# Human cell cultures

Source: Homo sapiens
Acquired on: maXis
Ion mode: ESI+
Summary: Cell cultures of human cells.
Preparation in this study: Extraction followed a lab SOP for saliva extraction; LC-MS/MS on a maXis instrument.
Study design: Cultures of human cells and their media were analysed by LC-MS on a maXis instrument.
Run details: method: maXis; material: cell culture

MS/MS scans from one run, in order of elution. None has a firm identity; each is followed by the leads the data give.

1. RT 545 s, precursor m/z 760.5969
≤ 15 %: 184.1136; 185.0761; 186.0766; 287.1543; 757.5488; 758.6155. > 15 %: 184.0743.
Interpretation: Best ion formula, uncertain: C42H83NO8P+. Likely class: Glycerophospholipids. Confidence 0.58.
Annotated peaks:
184.0743 = C5H15NO4P+

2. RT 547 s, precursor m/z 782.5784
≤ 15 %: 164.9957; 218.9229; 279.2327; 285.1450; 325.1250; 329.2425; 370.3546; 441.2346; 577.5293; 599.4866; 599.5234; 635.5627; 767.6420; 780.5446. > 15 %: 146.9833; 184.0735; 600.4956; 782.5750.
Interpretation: Likely the lipid PC 36:4 (C44H80NO8P, [M+H]+). Confidence 0.80.
Annotated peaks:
146.9833 = C4H4O4P+
164.9957 = C4H6O5P+
184.0735 = C5H15NO4P+
279.2327 = C18H31O2+
285.1450 = C11H26O6P+
577.5293 = C34H74O4P+
635.5627 = C40H75O5+
782.5750 = C44H81NO8P+ (precursor)

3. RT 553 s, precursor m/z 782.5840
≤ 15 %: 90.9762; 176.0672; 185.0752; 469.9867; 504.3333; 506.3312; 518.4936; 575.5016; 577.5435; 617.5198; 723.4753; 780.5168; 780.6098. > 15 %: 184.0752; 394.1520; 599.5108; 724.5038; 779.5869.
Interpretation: A weak lead: PC 36:4, C44H80NO8P, [M+H]+. A better scan would help confirm this. Confidence 0.67.
Annotated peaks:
506.3312 = C25H49NO7P+
518.4936 = C34H64NO2+
599.5108 = C39H67O4+

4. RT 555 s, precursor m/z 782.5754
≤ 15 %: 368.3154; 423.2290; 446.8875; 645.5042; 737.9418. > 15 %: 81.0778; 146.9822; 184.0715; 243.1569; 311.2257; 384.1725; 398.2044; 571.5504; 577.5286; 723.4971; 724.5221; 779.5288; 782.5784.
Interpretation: Best ion formula, uncertain: C44H81NO8P+.

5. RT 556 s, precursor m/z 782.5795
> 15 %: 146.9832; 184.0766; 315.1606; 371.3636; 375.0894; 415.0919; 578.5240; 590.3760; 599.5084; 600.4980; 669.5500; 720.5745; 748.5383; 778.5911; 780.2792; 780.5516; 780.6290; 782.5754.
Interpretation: A weak lead: PC 36:4, C44H80NO8P, [M+H]+. A better scan would help confirm this. Confidence 0.69.
Annotated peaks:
146.9832 = C4H4O4P+
184.0766 = C12H10NO+
578.5240 = C33H73NO4P+
599.5084 = C39H67O4+
748.5383 = C43H75NO7P+ loss of CH6O
782.5754 = C44H81NO8P+ (precursor)

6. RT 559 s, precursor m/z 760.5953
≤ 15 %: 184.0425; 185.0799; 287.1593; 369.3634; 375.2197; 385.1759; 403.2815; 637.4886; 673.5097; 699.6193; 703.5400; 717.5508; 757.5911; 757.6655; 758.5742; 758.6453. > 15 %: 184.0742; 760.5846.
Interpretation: Best ion formula, uncertain: C42H83NO8P+. Likely class: Glycerophospholipids. Confidence 0.58.
Annotated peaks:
184.0742 = C5H15NO4P+
637.4886 = C34H70O8P+
717.5508 = C40H78O8P+ loss of C2H5N
760.5846 = C42H83NO8P+ (precursor)

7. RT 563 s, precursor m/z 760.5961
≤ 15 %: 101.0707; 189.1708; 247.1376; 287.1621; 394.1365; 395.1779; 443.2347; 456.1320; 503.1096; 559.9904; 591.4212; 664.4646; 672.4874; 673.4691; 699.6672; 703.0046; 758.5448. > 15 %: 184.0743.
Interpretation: A weak lead: PC 34:1, C42H82NO8P, [M+H]+. Confidence 0.58.
Annotated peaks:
184.0743 = C5H15NO4P+
287.1621 = C11H28O6P+

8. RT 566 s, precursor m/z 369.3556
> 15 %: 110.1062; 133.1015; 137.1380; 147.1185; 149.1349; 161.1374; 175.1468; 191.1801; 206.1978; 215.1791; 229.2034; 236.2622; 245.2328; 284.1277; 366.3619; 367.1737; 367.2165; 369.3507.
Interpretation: Best ion formula, uncertain: C27H45+. A better scan would help confirm this.

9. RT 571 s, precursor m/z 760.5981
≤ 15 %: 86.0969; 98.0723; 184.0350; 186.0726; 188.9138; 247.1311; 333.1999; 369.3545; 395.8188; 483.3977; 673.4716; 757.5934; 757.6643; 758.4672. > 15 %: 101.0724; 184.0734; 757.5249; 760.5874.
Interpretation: A weak lead: PC 34:1, C42H82NO8P, [M+H]+. A better scan would help confirm this. Confidence 0.63.
Annotated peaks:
86.0969 = C5H12N+
184.0734 = C5H15NO4P+
247.1311 = C15H19O3+
369.3545 = C27H45+
483.3977 = C29H56O3P+
760.5874 = C42H83NO8P+ (precursor)

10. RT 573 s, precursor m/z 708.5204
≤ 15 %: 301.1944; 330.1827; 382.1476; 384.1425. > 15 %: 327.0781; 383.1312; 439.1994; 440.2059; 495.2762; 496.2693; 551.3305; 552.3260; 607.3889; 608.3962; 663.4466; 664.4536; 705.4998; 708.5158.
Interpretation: Ranked ion formulas (unconfirmed): C37H75NO9P+ 0.28. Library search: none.

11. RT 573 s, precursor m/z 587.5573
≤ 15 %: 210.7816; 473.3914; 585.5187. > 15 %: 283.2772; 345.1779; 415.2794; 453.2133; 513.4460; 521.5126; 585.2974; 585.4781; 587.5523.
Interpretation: Best ion formula, uncertain: C36H72N2NaO2+. Another ion of the same compound would help confirm this.

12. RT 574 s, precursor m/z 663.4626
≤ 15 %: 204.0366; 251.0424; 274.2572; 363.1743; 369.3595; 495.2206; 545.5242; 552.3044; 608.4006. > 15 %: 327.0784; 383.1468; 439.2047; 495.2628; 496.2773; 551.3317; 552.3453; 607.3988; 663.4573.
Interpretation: Best ion formula, uncertain: C42H64O4P+. Likely class: Organic phosphoric acids and derivatives. Confidence 0.89.
Annotated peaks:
439.2047 = C26H32O4P+
495.2628 = C30H40O4P+
551.3317 = C34H48O4P+
607.3988 = C38H56O4P+ loss of C4H8
663.4573 = C42H64O4P+ (precursor)
Possible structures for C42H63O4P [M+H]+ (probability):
Tris(2,4-di-tert-butylphenyl)phosphate, CC(C)(C)c1ccc(OP(=O)(Oc2ccc(C(C)(C)C)cc2C(C)(C)C)Oc2ccc(C(C)(C)C)cc2C(C)(C)C)c(C(C)(C)C)c1: 0.21
other: 0.79

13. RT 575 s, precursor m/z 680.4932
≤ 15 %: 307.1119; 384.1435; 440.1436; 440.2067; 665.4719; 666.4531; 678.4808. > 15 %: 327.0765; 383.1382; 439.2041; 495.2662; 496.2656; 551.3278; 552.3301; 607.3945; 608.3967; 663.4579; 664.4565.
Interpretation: Best ion formula, uncertain: C42H67NO4P+. Likely class: Organic phosphoric acids and derivatives. A better scan would help confirm this. Confidence 0.84.
Annotated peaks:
327.0765 = C18H16O4P+
383.1382 = C22H24O4P+
439.2041 = C26H32O4P+
495.2662 = C30H40O4P+
496.2656 = C29H39NO4P+
551.3278 = C34H48O4P+
607.3945 = C38H56O4P+ loss of C4H11N
663.4579 = C42H64O4P+ loss of NH3
664.4565 = C41H63NO4P+ loss of CH4

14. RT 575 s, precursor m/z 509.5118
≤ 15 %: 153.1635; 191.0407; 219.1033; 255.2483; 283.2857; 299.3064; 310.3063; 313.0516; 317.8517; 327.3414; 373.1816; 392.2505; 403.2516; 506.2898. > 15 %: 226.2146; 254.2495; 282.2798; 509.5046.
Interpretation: Best ion formula, uncertain: C32H65N2O2+. A better scan would help confirm this.

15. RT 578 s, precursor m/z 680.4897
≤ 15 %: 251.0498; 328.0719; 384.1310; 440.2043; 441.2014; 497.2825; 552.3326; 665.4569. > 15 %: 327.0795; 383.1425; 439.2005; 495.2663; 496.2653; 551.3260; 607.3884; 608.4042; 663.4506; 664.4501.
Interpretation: Best ion formula, uncertain: C42H67NO4P+. Likely class: Organic phosphoric acids and derivatives. Confidence 0.86.
Annotated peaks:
328.0719 = C17H15NO4P+
383.1425 = C22H24O4P+
439.2005 = C26H32O4P+
495.2663 = C30H40O4P+
496.2653 = C29H39NO4P+
497.2825 = C30H42O4P+
551.3260 = C34H48O4P+
607.3884 = C38H56O4P+ loss of C4H11N
663.4506 = C42H64O4P+ loss of NH3
664.4501 = C41H63NO4P+ loss of CH4
